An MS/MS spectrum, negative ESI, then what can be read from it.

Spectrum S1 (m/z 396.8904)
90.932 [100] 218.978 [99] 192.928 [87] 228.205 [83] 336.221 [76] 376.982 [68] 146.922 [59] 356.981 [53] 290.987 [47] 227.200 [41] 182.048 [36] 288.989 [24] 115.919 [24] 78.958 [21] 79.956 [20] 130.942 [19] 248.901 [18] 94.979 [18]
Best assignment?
Likely inorganic or metal-containing ion. The spectrum may be mixed. Retention 7.2 min. Energy setting: 40.

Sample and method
Organism: Edwardsiella tarda
Acquired on: Agilent 6470A
Preparation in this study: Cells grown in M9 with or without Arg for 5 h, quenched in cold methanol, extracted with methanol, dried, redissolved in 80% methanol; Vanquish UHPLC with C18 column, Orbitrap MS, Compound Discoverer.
Treatment: control (no arginine)
Material: Bacterial cells
Time: 5 h
Strain: ATCC 15947
Medium: M9 minimal medium
Title: Impact of Exogenous Arginine Addition on the Bacterial Metabolome
Repository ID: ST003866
